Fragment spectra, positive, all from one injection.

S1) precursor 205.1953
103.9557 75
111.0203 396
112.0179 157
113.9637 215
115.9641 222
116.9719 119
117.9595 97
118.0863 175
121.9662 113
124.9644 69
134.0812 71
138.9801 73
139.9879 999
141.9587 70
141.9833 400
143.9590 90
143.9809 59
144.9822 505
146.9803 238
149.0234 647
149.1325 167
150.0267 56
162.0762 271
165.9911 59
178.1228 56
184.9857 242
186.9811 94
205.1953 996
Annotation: Ion formula probably C15H25+. Much of the strong signal is not assigned to this ion.

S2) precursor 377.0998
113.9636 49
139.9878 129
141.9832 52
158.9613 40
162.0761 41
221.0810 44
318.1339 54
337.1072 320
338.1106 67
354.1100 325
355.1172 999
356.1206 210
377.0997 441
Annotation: Likely formula C20H18O6 ([M+Na]+, ion C20H18NaO6+). Much of the strong signal is not assigned to this ion.

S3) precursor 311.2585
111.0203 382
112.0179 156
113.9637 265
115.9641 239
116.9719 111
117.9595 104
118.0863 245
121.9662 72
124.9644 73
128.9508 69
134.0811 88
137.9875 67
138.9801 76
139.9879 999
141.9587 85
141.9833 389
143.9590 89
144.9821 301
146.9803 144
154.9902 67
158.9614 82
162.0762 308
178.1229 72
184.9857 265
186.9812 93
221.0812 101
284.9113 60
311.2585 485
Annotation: Ion formula C19H35O3+; adduct and structure open. A better scan would help confirm this. Much of the strong signal is not assigned to this ion.

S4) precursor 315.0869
135.0434 33 C8H7O2+
153.0541 32 C8H9O3+
167.0336 34 C8H7O4+
179.0334 18 C9H7O4+
194.9108 9
241.0853 10 C15H13O3+
244.0742 20
255.0672 9
259.0937 8
269.0801 9 C16H13O4+
272.0678 82 C15H12O5+•
286.0842 17
300.0630 180 C16H12O6+•
315.0863 999 C17H15O6+ (precursor)
Annotation: Likely COc1ccc(-c2oc3cc(OC)cc(O)c3c(=O)c2O)cc1 or a close isomer (C17H14O6, [M+H]+). Likely class: Flavonoids.
Possible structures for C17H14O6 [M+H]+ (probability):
- COc1ccc(-c2oc3cc(OC)cc(O)c3c(=O)c2O)cc1 (0.49)
- other (0.51)

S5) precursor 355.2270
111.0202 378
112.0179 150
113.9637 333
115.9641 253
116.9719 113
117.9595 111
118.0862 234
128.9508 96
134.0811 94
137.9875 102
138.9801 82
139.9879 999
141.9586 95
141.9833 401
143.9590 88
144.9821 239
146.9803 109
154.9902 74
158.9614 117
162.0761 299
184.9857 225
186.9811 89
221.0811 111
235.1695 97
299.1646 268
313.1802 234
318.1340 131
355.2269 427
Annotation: Ion formula C23H31O3+; adduct and structure open. A better scan would help confirm this. Much of the strong signal is not assigned to this ion.

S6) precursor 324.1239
235.0992 100 C16H13NO+•
248.0710 42 C16H10NO2+
262.0862 158 C17H12NO2+
263.0940 205 C17H13NO2+•
264.1019 143 C17H14NO2+
266.0810 174 C16H12NO3+
276.0656 173 C17H10NO3+
280.0970 86 C17H14NO3+
290.0813 119 C18H12NO3+
291.0893 821 C18H13NO3+•
293.1049 73
294.0765 999
308.0922 77
309.0999 365
324.1233 558 C19H18NO4+ (precursor)
Annotation: Ion formula C19H18NO4+; adduct and structure open.

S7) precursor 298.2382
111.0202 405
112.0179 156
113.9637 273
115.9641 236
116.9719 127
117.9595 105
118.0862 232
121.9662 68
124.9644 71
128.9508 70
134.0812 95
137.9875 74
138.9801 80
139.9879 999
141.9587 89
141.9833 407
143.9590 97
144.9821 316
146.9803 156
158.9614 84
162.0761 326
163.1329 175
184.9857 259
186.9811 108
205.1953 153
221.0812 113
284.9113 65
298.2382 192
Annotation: Ion formula probably C17H32NO3+. Much of the strong signal is not assigned to this ion.

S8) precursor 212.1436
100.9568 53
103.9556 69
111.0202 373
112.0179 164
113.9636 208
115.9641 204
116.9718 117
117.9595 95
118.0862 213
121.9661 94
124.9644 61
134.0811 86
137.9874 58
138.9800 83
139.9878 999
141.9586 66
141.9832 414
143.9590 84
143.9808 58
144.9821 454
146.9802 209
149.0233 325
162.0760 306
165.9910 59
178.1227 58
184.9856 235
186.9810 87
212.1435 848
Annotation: Ion formula probably C15H18N+. Much of the strong signal is not assigned to this ion.

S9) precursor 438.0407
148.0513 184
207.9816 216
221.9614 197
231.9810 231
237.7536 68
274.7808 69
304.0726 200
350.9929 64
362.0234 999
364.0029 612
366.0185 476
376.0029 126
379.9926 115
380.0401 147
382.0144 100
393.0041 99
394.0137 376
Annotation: Candidate ion formulas, none certain: C12H21KN3O8S2+ (81% of fragment height). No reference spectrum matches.

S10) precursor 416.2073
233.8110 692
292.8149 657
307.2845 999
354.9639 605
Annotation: Ion formula probably C23H30NO6+. Much of the strong signal is not assigned to this ion.

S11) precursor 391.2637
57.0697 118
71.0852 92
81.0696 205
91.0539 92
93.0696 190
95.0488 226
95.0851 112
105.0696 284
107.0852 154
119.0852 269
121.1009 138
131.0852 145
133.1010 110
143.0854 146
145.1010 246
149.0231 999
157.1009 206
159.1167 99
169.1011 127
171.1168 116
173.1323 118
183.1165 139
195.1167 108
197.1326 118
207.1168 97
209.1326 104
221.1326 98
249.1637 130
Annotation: By mass alone: 173.1323 C13H17+, 171.1168 C13H15+, 169.1011 C13H13+, 159.1167 C12H15+, 157.1009 C12H13+, 145.1010 C11H13+, 143.0854 C11H11+, 133.1010 C10H13+, 131.0852 C10H11+, 121.1009 C9H13+, 119.0852 C9H11+, 107.0852 C8H11+, 105.0696 C8H9+, 95.0851 C7H11+, 95.0488 C6H7O+, 93.0696 C7H9+, 91.0539 C7H7+, 81.0696 C6H9+, 71.0852 C5H11+, 57.0697 C4H9+. No formula scored well. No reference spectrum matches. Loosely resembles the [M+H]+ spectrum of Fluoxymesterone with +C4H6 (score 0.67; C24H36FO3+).

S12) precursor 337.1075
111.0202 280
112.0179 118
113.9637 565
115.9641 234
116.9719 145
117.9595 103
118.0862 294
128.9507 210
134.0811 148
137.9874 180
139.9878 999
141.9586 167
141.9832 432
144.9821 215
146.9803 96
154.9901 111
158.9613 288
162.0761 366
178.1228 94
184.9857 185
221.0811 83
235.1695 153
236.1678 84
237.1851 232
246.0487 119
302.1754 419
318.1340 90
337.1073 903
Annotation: Ion formula probably C20H17O5+. May be an in-source fragment. Much of the strong signal is not assigned to this ion.

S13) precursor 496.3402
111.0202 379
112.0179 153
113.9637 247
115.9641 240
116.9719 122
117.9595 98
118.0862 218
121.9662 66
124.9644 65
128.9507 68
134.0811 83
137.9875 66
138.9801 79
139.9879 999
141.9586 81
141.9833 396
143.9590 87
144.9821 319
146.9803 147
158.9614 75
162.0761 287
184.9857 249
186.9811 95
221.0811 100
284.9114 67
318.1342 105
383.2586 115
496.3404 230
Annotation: Ion formula C24H51NO7P+; adduct and structure open. A better scan would help confirm this.

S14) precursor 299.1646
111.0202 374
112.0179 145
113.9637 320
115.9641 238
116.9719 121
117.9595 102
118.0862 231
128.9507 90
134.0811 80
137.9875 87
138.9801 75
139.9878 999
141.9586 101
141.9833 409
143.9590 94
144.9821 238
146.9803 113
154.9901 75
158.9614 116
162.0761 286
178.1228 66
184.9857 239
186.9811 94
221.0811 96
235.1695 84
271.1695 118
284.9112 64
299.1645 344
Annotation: Ion formula C19H23O3+; adduct and structure open. A better scan would help confirm this. Much of the strong signal is not assigned to this ion.

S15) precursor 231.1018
44.0497 48
57.0696 88 C4H9+
58.0648 999
59.0682 312
62.0598 108
81.0694 183 C6H9+
109.0648 60 C7H9O+
124.9660 43
129.0698 57 C10H9+
145.0652 84 C10H9O+
156.0565 77
157.0648 194 C11H9O+
158.0725 182 C11H10O+•
159.0803 56 C11H11O+
170.0724 68
171.0810 46 C12H11O+
172.0881 335 C12H12O+•
173.0595 343 C11H9O2+
173.0947 46 C12H13O+
186.0678 109 C12H10O2+•
187.0756 111 C12H11O2+
188.0829 296 C12H12O2+•
201.0913 215 C13H13O2+
203.1076 67
231.1011 45 C14H15O3+ (precursor)
Annotation: Likely formula C14H14O3 ([M+H]+, ion C14H15O3+).

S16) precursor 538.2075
81.0329 265 C5H5O+
98.0595 124 C5H8NO+
178.0494 175 C9H8NO3+
181.0856 370 C10H13O3+
195.0647 140 C10H11O4+
206.0572 121 C11H10O4+•
221.0805 860 C12H13O4+
300.1229 101 C17H18NO4+
337.0992 104
339.1236 94
351.1221 245 C21H19O5+
354.1457 149 C21H22O5+•
365.1006 112 C21H17O6+
366.1076 137
366.1485 92
367.1171 529 C21H19O6+
380.1260 98
381.1330 426 C22H21O6+
382.1409 999 C22H22O6+•
383.1131 148
385.1646 125 C22H25O6+
395.1493 525 C23H23O6+
398.1355 170 C22H22O7+•
410.1357 244 C23H22O7+•
411.1076 204 C22H19O8+
413.1597 664 C23H25O7+
426.1303 171 C23H22O8+•
441.1542 286 C24H25O8+
Annotation: Likely formula C29H31NO9 ([M+H]+, ion C29H32NO9+).

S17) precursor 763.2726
173.5410 135
393.1311 999 C21H22NaO6+
Annotation: Ion formula C42H44NaO12+; adduct and structure open. This ion alone may not settle the call.

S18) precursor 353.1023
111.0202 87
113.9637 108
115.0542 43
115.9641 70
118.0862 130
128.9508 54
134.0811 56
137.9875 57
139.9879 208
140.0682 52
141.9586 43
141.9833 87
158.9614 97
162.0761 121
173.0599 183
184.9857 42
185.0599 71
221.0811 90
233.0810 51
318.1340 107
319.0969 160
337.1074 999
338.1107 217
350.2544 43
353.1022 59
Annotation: Ion formula probably C20H17O6+.

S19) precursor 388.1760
135.0438 999 C8H7O2+
149.0594 76 C9H9O2+
151.0751 148 C9H11O2+
175.0388 79 C10H7O3+
177.0909 181 C11H13O2+
293.1175 52 C19H17O3+
303.1020 179
335.1279 57 C21H19O4+
Annotation: Tentatively Kusunokinin, COc1ccc(CC2COC(=O)C2Cc2ccc3c(c2)OCO3)cc1OC (C21H22O6, [M+NH4]+).
Possible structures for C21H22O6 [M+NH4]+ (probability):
- Kusunokinin, COc1ccc(CC2COC(=O)C2Cc2ccc3c(c2)OCO3)cc1OC (0.54)
- other (0.46)
